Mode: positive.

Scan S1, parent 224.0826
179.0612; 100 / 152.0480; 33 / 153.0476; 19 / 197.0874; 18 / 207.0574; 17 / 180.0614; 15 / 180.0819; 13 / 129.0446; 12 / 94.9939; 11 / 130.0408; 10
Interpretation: [M+H]+ of C13H9N3O; best candidate, uncertain: phenazine-1-carboxamide, NC(=O)c1cccc2nc3ccccc3nc12. (p = 0.60). RT 3.6 min.
Candidates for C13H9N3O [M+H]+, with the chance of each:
phenazine-1-carboxamide, NC(=O)c1cccc2nc3ccccc3nc12 (0.60)
not listed (0.40)
Peak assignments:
179.0612 C12H7N2+ (CH3NO lost)
130.0408 C7H4N3+ (C6H6O lost)
129.0446 C8H5N2+ (C5H5NO lost)

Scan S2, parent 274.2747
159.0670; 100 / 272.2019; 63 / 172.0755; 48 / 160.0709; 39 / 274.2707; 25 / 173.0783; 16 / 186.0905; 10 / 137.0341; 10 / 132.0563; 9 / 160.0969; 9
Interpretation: Ion formula probably C16H36NO2+. Much of the strong signal is not assigned to this ion. RT 5.6 min.

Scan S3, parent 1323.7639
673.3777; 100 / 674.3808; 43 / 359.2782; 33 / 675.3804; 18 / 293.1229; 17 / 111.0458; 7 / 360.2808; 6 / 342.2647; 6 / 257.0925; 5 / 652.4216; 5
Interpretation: Composition C64H116NaO26+; not identified further. This ion alone may not settle the call. Much of the strong signal is not assigned to this ion. RT 7.0 min.

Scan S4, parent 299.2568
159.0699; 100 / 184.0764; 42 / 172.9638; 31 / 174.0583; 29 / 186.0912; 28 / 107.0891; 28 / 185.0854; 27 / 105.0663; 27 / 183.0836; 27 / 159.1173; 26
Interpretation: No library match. No confident formula. RT 7.1 min.

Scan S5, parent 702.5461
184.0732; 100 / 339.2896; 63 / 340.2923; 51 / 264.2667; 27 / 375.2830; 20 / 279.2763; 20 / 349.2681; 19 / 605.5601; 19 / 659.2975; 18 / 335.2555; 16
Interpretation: Ion formula probably C39H77NO7P+. (p = 0.58). RT 8.4 min.
Peak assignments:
339.2896 C21H39O3+
335.2555 C21H35O3+
264.2667 C18H34N+
184.0732 C5H15NO4P+

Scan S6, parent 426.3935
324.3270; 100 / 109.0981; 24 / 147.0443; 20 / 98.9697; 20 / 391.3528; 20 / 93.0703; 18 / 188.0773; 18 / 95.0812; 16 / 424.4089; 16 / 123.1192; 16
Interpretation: Ion formula probably C26H52NO3+. Much of the strong signal is not assigned to this ion. RT 9.6 min.

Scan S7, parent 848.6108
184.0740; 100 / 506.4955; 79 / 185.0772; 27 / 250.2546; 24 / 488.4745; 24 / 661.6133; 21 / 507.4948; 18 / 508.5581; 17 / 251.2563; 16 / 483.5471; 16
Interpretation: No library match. No confident formula. RT 10.2 min.

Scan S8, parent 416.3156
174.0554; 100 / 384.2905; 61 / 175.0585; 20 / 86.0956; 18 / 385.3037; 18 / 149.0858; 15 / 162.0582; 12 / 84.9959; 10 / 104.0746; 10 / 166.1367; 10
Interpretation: Ion formula probably C26H42NO3+. (p = 0.68). RT 10.5 min.
Peak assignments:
384.2905 C25H38NO2+ (CH4O lost)
174.0554 C10H8NO2+
86.0956 C5H12N+

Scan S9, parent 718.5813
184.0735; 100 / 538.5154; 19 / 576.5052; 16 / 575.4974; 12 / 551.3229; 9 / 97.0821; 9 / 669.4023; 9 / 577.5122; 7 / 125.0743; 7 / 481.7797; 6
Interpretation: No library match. No confident formula. Mass differences fit C6H12O6 to 538.5154. RT 11.4 min.

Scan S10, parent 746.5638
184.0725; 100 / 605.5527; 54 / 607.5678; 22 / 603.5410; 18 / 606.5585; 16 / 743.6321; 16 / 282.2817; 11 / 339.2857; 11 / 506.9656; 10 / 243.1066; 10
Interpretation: Likely formula C41H80NO8P ([M+H]+, ion C41H81NO8P+). This scan alone may not settle the call. (p = 0.81). RT 11.6 min.
Peak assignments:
607.5678 C39H75O4+ (C2H6NO4P lost)
605.5527 C39H73O4+ (C2H8NO4P lost)
184.0725 C5H15NO4P+

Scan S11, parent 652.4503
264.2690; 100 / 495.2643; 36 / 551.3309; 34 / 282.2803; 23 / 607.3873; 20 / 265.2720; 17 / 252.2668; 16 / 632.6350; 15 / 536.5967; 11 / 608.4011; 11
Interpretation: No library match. No confident formula. RT 12.0 min.

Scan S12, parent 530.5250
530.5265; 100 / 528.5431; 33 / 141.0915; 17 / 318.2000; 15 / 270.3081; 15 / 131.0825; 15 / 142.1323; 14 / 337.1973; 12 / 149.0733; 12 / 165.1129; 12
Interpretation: Ion formula probably C34H69NNaO+. This ion alone may not settle the call. Much of the strong signal is not assigned to this ion. RT 13.1 min.

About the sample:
Study organism: Pseudomonas aeruginosa group
MS platform: maXis
Setting: pH 5.5
Health: cystic fibrosis
Material: sputum culture in artificial CF medium
Dataset: WinCF pH Experiments
